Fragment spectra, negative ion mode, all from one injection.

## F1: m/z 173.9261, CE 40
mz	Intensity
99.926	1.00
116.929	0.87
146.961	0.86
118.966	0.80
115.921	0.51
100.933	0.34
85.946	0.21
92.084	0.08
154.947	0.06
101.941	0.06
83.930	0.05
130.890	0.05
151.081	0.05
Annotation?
Reads as inorganic or metal-containing ion. Estimated probability 0.80. Retention 752 s.

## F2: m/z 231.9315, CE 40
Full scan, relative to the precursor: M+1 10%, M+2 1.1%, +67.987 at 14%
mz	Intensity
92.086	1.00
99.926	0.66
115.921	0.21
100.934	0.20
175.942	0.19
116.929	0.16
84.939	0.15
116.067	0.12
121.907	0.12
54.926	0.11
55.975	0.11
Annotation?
Reads as inorganic or metal-containing ion. Estimated probability 0.80. Retention 756 s.

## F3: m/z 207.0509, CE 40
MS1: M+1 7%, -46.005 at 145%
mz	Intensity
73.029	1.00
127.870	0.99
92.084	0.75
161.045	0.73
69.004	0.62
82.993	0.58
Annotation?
The ion is C7H11O7-. Retention 752 s.

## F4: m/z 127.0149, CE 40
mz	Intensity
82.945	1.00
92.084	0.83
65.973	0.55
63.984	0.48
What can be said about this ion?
Ion formula probably C4H3N2O3-. Much of the strong signal is not assigned to this ion. Retention 752 s.

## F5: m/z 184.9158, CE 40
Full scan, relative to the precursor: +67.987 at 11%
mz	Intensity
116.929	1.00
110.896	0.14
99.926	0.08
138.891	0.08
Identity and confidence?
Reads as inorganic or metal-containing ion. Estimated probability 0.80. Retention 757 s.

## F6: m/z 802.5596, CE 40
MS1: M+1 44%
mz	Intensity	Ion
279.234	1.00
92.085	0.37
402.766	0.18
109.918	0.18
485.572	0.17
78.959	0.16	O3P-
307.766	0.15
Identity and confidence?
Probably PC 34:2, C42H80NO8P, as [M+HCOO]-. Estimated probability 0.74. Retention 759 s.

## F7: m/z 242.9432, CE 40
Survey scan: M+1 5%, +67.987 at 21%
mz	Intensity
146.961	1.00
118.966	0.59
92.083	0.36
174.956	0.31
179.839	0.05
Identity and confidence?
Reads as inorganic or metal-containing ion. Estimated probability 0.80. Retention 758 s.

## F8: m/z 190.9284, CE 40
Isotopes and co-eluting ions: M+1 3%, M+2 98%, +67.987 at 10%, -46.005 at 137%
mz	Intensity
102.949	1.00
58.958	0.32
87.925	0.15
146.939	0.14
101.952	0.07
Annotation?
Reads as inorganic or metal-containing ion. Estimated probability 0.80. Retention 751 s.

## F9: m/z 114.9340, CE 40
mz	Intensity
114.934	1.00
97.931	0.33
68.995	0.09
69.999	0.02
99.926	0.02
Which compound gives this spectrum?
Reads as inorganic or metal-containing ion. Estimated probability 0.80. Retention 753 s.

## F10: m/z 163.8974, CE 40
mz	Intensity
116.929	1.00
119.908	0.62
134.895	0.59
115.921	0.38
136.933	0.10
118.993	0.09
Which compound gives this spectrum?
Reads as inorganic or metal-containing ion. Estimated probability 0.80. Retention 757 s.

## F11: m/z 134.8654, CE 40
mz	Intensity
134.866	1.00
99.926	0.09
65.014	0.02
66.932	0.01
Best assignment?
Reads as inorganic or metal-containing ion. This scan alone may not settle the call. Estimated probability 0.78. The spectrum may be mixed. Retention 753 s.

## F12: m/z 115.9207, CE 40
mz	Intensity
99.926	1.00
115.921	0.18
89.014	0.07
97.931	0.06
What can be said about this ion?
Reads as inorganic or metal-containing ion. This scan alone may not settle the call. Estimated probability 0.78. Retention 753 s.

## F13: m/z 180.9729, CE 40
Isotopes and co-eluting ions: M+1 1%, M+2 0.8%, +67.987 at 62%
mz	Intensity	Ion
92.920	1.00
112.986	0.83	C2F3O2-
68.995	0.57	CF3-
136.910	0.11
86.987	0.08	CHFNaO2-
Annotation?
The ion is C3HF3NaO4-. This ion alone may not settle the call. Estimated probability 0.94. Retention 758 s.

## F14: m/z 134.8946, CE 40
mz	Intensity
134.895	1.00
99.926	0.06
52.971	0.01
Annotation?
Reads as inorganic or metal-containing ion. This scan alone may not settle the call. Estimated probability 0.78. The spectrum may be mixed. Retention 752 s.

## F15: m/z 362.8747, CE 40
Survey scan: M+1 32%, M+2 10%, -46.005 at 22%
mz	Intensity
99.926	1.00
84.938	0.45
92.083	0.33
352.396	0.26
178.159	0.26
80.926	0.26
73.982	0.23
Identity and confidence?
Reads as inorganic or metal-containing ion. Estimated probability 0.80. Retention 757 s.

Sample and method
Species: Canis lupus familiaris
Acquired on: Thermo Q Exactive Orbitrap
Sample: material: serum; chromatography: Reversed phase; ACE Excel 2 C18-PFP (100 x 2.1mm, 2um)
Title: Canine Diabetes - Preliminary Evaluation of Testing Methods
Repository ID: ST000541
